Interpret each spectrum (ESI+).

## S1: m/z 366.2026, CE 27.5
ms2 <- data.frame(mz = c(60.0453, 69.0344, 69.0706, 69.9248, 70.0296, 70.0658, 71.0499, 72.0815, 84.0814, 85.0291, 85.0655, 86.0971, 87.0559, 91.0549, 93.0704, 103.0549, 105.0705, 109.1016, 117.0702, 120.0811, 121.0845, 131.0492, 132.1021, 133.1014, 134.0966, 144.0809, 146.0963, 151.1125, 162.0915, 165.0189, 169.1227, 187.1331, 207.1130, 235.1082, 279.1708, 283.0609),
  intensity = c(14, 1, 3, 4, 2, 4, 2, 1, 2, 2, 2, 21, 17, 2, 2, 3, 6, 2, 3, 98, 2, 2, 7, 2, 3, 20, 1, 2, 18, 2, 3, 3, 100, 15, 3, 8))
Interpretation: Likely formula C18H27N3O5 ([M+H]+, ion C18H28N3O5+).
Fragment ions: m/z 235.1082 C12H15N2O3+; m/z 207.1130 C11H15N2O2+; m/z 162.0915 C10H12NO+; m/z 144.0809 C10H10N+; m/z 132.1021 C6H14NO2+; m/z 120.0811 C8H10N+; m/z 105.0705 C8H9+; m/z 87.0559 C3H7N2O+; m/z 86.0971 C5H12N+; m/z 70.0658 C4H8N+; m/z 60.0453 C2H6NO+
Candidates for C18H27N3O5 [M+H]+, with the chance of each: Ser-Phe-Leu, CC(C)CC(NC(=O)C(Cc1ccccc1)NC(=O)C(N)CO)C(=O)O: 20%; Ser-Phe-Ile, CCC(C)C(NC(=O)C(Cc1ccccc1)NC(=O)C(N)CO)C(=O)O: 14%; something else: 66%

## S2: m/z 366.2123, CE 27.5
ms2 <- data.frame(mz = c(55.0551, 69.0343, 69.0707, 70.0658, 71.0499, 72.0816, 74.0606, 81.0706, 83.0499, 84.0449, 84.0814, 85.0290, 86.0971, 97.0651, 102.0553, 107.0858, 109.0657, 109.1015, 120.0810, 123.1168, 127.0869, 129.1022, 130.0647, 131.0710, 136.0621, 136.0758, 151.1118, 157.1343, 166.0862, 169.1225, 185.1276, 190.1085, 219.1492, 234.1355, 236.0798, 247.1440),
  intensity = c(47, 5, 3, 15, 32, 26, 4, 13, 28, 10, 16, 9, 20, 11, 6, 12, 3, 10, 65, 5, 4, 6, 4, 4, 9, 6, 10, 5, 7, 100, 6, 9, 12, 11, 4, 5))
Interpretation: Best ion formula, uncertain: C16H32NO8+.
Fragment ions: m/z 190.1085 C8H16NO4+; m/z 169.1225 C10H17O2+; m/z 166.0862 C9H12NO2+; m/z 151.1118 C10H15O+; m/z 123.1168 C9H15+; m/z 109.1015 C8H13+; m/z 107.0858 C8H11+; m/z 97.0651 C6H9O+; m/z 85.0290 C4H5O2+; m/z 83.0499 C5H7O+; m/z 81.0706 C6H9+; m/z 71.0499 C4H7O+; m/z 69.0343 C4H5O+; m/z 55.0551 C4H7+

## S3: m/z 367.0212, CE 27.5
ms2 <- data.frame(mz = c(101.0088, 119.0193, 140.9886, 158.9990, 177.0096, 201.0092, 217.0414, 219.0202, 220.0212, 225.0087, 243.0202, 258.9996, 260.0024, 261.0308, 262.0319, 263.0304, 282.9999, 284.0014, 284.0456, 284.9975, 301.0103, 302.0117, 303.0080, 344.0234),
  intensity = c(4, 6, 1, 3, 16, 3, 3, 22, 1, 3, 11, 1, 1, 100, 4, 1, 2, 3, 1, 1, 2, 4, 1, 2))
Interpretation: Tentative formulas, best first: C9H13N4O8P2+ (score 0.12, explains 75%). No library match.

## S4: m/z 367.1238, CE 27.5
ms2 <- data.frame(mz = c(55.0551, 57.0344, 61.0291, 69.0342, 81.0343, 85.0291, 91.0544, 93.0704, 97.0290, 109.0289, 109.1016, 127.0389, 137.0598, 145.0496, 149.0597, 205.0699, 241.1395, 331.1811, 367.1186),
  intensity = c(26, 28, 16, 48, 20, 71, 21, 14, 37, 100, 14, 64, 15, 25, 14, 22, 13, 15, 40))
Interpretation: Best ion formula, uncertain: C14H23O11+.
Fragment ions: m/z 149.0597 C9H9O2+; m/z 145.0496 C6H9O4+; m/z 137.0598 C8H9O2+; m/z 127.0389 C6H7O3+; m/z 109.1016 C8H13+; m/z 109.0289 C6H5O2+; m/z 97.0290 C5H5O2+; m/z 93.0704 C7H9+; m/z 91.0544 C7H7+; m/z 85.0291 C4H5O2+; m/z 81.0343 C5H5O+; m/z 69.0342 C4H5O+; m/z 61.0291 C2H5O2+; m/z 57.0344 C3H5O+; m/z 55.0551 C4H7+
Candidates for C14H22O11 [M+H]+, with the chance of each: C#COC1OC(CO)C(OC2OC(CO)C(O)C(O)C2O)C(O)C1O: 13%; something else: 87%

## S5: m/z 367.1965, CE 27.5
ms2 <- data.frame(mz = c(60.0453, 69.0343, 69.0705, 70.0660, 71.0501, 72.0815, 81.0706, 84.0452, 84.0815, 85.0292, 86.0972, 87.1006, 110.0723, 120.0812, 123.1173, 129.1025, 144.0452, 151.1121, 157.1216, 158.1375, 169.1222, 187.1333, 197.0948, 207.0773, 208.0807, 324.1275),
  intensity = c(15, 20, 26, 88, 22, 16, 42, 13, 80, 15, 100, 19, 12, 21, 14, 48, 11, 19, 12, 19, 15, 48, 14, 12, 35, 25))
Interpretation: Precursor loses C6H12O6 to 187.1333. Fragments with one fitting formula: 151.1121 C10H15O+, 129.1025 C6H13N2O+, 123.1173 C9H15+, 120.0812 C8H10N+, 86.0972 C5H12N+, 84.0815 C5H10N+, 72.0815 C4H10N+, 69.0705 C5H9+. No confident formula. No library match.

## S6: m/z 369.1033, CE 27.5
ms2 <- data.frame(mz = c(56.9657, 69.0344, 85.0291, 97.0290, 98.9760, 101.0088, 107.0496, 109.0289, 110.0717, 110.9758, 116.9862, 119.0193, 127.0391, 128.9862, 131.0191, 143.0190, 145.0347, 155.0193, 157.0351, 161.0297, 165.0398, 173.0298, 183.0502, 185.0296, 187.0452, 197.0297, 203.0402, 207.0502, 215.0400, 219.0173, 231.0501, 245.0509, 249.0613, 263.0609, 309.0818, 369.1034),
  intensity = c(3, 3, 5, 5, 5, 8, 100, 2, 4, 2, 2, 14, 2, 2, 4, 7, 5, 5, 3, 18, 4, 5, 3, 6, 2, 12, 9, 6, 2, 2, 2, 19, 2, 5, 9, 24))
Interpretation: Tentative formulas, best first: C13H21O12+ (score 0.69, explains 72%). Assuming C13H21O12+: main product ions: 309.0818 C11H17O10+, 263.0609 C6H15O11+, 245.0509 C6H13O10+, 207.0502 C7H11O7+, 203.0402 C4H11O9+, 197.0297 C5H9O8+, 185.0296 C4H9O8+, 173.0298 C3H9O8+, 155.0193 C3H7O7+, 143.0190 C2H7O7+, 107.0496 C7H7O+, 97.0290 C5H5O2+, 85.0291 C4H5O2+. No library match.

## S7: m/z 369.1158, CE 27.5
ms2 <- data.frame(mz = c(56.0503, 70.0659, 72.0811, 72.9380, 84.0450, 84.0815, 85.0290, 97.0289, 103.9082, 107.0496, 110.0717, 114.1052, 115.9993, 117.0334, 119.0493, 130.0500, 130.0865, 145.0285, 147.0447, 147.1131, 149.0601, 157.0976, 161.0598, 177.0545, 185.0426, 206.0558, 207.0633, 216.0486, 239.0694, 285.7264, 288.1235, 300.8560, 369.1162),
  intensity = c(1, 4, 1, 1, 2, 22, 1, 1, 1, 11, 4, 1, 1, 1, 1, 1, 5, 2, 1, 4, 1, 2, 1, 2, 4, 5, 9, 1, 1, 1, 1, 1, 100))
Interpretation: Precursor loses C6H10O5 to 207.0633. Fragments with one fitting formula: 157.0976 C7H13N2O2+, 147.1131 C6H15N2O2+, 130.0865 C6H12NO2+, 110.0717 C5H8N3+, 107.0496 C7H7O+, 85.0290 C4H5O2+, 84.0815 C5H10N+, 84.0450 C4H6NO+. Tentative formulas, best first: C13H17N6O7+ (score 0.36, explains 82%). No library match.

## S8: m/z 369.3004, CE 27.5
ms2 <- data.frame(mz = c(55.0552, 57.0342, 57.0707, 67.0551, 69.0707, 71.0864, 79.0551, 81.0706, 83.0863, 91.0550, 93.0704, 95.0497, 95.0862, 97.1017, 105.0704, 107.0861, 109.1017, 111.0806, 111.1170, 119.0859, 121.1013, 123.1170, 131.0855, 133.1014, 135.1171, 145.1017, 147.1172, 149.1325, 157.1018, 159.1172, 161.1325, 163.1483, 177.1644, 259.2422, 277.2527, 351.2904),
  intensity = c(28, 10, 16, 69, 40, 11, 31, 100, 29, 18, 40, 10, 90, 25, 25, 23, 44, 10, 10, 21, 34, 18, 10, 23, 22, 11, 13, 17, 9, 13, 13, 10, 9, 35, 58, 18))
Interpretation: Probably MG 19:2, C22H40O4, as [M+H]+.
Fragment ions: m/z 351.2904 C22H39O3+ loss of H2O; m/z 277.2527 C19H33O+ loss of C3H8O3; m/z 259.2422 C19H31+; m/z 177.1644 C13H21+; m/z 163.1483 C12H19+; m/z 161.1325 C12H17+; m/z 159.1172 C12H15+; m/z 157.1018 C12H13+; m/z 149.1325 C11H17+; m/z 147.1172 C11H15+; m/z 145.1017 C11H13+; m/z 135.1171 C10H15+; m/z 133.1014 C10H13+; m/z 131.0855 C10H11+; m/z 123.1170 C9H15+; m/z 121.1013 C9H13+; m/z 119.0859 C9H11+; m/z 111.1170 C8H15+; m/z 111.0806 C7H11O+; m/z 109.1017 C8H13+; m/z 107.0861 C8H11+; m/z 105.0704 C8H9+; m/z 97.1017 C7H13+; m/z 95.0862 C7H11+; m/z 95.0497 C6H7O+; m/z 93.0704 C7H9+; m/z 91.0550 C7H7+; m/z 83.0863 C6H11+; m/z 81.0706 C6H9+; m/z 79.0551 C6H7+; m/z 71.0864 C5H11+; m/z 69.0707 C5H9+; m/z 67.0551 C5H7+; m/z 57.0707 C4H9+; m/z 57.0342 C3H5O+; m/z 55.0552 C4H7+

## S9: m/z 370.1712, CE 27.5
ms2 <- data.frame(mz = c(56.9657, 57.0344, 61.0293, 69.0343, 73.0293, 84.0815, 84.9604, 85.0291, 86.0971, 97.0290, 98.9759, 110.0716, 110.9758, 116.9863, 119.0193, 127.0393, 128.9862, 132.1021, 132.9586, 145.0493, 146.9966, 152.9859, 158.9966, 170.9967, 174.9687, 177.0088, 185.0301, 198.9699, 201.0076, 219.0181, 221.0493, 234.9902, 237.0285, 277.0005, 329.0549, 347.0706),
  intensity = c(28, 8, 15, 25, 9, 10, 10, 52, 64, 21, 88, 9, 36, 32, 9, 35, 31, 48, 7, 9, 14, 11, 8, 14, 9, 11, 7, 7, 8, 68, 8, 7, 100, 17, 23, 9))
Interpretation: Fragments with one fitting formula: 132.1021 C6H14NO2+, 127.0393 C6H7O3+, 110.0716 C5H8N3+, 97.0290 C5H5O2+, 86.0971 C5H12N+, 85.0291 C4H5O2+, 84.0815 C5H10N+. No confident formula. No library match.

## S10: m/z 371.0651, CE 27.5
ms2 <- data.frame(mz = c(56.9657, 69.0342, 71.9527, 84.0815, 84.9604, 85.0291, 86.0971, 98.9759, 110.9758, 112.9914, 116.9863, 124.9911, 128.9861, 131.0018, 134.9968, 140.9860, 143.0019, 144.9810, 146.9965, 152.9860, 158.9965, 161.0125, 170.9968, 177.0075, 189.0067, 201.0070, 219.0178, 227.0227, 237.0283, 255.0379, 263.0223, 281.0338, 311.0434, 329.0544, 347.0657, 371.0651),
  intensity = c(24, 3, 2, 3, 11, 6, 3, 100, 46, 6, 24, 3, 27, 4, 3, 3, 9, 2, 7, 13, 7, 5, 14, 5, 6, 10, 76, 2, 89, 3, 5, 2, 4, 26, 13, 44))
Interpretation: Precursor loses C2H2O to 329.0544. Fragments with one fitting formula: 85.0291 C4H5O2+. No confident formula. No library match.

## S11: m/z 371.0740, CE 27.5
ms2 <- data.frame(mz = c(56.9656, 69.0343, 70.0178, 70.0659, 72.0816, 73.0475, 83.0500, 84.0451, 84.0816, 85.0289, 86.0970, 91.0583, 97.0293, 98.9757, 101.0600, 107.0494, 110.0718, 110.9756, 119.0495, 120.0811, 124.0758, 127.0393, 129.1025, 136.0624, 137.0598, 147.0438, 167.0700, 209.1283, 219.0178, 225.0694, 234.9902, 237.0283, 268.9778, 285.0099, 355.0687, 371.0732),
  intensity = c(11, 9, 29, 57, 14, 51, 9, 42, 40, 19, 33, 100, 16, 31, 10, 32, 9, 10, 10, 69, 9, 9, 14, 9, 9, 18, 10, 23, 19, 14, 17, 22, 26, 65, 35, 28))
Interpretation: Fragments with one fitting formula: 136.0624 C5H6N5+, 129.1025 C6H13N2O+, 127.0393 C6H7O3+, 124.0758 C7H10NO+, 120.0811 C8H10N+, 110.0718 C5H8N3+, 107.0494 C7H7O+, 101.0600 C5H9O2+, 86.0970 C5H12N+, 85.0289 C4H5O2+, 84.0451 C4H6NO+. No confident formula. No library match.

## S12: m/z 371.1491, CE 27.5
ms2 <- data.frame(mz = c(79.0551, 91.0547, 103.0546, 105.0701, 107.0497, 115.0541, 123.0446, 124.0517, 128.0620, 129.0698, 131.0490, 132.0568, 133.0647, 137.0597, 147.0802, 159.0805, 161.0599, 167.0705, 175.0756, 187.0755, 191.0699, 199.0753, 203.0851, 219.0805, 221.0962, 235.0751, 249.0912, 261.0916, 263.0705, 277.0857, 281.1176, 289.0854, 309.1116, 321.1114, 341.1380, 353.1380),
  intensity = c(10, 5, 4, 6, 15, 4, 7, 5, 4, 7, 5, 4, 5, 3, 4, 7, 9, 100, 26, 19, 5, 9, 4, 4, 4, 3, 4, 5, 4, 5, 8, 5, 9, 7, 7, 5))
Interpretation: Best ion formula, uncertain: C21H23O6+.
Fragment ions: m/z 281.1176 C18H17O3+ loss of C3H6O3; m/z 261.0916 C18H13O2+; m/z 221.0962 C16H13O+; m/z 219.0805 C16H11O+; m/z 203.0851 C16H11+; m/z 199.0753 C13H11O2+; m/z 191.0699 C11H11O3+; m/z 187.0755 C12H11O2+; m/z 175.0756 C11H11O2+; m/z 167.0705 C9H11O3+; m/z 161.0599 C10H9O2+; m/z 159.0805 C11H11O+; m/z 147.0802 C10H11O+; m/z 133.0647 C9H9O+; m/z 131.0490 C9H7O+; m/z 129.0698 C10H9+; m/z 123.0446 C7H7O2+; m/z 107.0497 C7H7O+; m/z 105.0701 C8H9+; m/z 91.0547 C7H7+; m/z 79.0551 C6H7+
Candidates for C21H24O7 [M+H-H2O]+, with the chance of each: Simulanol, COc1cc(C2Oc3c(OC)cc(C=CCO)cc3C2CO)cc(OC)c1O: 20%; something else: 80%

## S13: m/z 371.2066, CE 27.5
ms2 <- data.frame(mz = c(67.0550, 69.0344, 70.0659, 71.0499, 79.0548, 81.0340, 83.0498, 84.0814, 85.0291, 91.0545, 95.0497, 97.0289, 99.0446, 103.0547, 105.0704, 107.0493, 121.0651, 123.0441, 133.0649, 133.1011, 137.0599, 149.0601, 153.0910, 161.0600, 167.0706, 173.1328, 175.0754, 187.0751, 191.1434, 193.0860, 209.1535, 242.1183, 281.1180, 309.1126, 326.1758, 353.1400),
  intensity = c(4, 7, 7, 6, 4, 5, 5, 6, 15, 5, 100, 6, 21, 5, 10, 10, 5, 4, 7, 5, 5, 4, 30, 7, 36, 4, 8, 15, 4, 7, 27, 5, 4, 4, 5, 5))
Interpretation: Likely formula C19H30O7 ([M+H]+, ion C19H31O7+).
Fragment ions: m/z 209.1535 C13H21O2+; m/z 193.0860 C11H13O3+; m/z 191.1434 C13H19O+; m/z 187.0751 C12H11O2+; m/z 175.0754 C11H11O2+; m/z 173.1328 C13H17+; m/z 167.0706 C9H11O3+; m/z 161.0600 C10H9O2+; m/z 153.0910 C9H13O2+; m/z 149.0601 C9H9O2+; m/z 137.0599 C8H9O2+; m/z 133.1011 C10H13+; m/z 133.0649 C9H9O+; m/z 121.0651 C8H9O+; m/z 107.0493 C7H7O+; m/z 105.0704 C8H9+; m/z 103.0547 C8H7+; m/z 99.0446 C5H7O2+; m/z 97.0289 C5H5O2+; m/z 95.0497 C6H7O+; m/z 91.0545 C7H7+; m/z 85.0291 C4H5O2+; m/z 83.0498 C5H7O+; m/z 81.0340 C5H5O+; m/z 79.0548 C6H7+; m/z 71.0499 C4H7O+; m/z 69.0344 C4H5O+; m/z 67.0550 C5H7+

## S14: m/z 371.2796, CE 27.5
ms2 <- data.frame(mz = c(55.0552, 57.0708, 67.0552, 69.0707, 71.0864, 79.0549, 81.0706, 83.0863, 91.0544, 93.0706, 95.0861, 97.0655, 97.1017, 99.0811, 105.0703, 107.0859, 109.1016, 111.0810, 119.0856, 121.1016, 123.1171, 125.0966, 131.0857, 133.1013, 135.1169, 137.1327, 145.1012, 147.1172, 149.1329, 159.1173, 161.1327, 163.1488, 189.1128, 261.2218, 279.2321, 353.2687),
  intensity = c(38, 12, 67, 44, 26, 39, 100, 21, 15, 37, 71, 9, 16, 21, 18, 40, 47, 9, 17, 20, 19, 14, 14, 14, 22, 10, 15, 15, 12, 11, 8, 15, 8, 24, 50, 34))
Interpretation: Likely formula C21H38O5 ([M+H]+, ion C21H39O5+).
Fragment ions: m/z 353.2687 C21H37O4+ loss of H2O; m/z 279.2321 C18H31O2+ loss of C3H8O3; m/z 261.2218 C18H29O+; m/z 189.1128 C9H17O4+; m/z 163.1488 C12H19+; m/z 161.1327 C12H17+; m/z 159.1173 C12H15+; m/z 149.1329 C11H17+; m/z 147.1172 C11H15+; m/z 145.1012 C11H13+; m/z 137.1327 C10H17+; m/z 135.1169 C10H15+; m/z 133.1013 C10H13+; m/z 131.0857 C10H11+; m/z 125.0966 C8H13O+; m/z 123.1171 C9H15+; m/z 121.1016 C9H13+; m/z 119.0856 C9H11+; m/z 111.0810 C7H11O+; m/z 109.1016 C8H13+; m/z 107.0859 C8H11+; m/z 105.0703 C8H9+; m/z 99.0811 C6H11O+; m/z 97.1017 C7H13+; m/z 97.0655 C6H9O+; m/z 95.0861 C7H11+; m/z 93.0706 C7H9+; m/z 91.0544 C7H7+; m/z 83.0863 C6H11+; m/z 81.0706 C6H9+; m/z 79.0549 C6H7+; m/z 71.0864 C5H11+; m/z 69.0707 C5H9+; m/z 67.0552 C5H7+; m/z 57.0708 C4H9+; m/z 55.0552 C4H7+

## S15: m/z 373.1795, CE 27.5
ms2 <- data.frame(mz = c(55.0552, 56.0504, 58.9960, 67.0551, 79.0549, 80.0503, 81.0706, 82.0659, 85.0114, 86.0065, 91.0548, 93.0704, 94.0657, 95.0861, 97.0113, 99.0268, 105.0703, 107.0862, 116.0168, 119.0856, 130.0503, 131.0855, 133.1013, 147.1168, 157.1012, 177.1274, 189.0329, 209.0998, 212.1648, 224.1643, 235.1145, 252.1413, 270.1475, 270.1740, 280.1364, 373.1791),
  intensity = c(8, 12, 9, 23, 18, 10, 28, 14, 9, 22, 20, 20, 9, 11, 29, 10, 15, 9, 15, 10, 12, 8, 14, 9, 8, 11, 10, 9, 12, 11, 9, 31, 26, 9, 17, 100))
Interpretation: Fragments with one fitting formula: 157.1012 C12H13+, 147.1168 C11H15+, 133.1013 C10H13+, 131.0855 C10H11+, 130.0503 C5H8NO3+, 119.0856 C9H11+, 107.0862 C8H11+, 105.0703 C8H9+, 95.0861 C7H11+, 94.0657 C6H8N+, 93.0704 C7H9+, 91.0548 C7H7+, 81.0706 C6H9+, 79.0549 C6H7+. No confident formula. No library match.

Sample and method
Organism listed for the study: Arundina graminifolia
MS platform: Q Exactive
Project: Reference metabolome of Arundina graminifolia, several tissues, redundant spectra removed
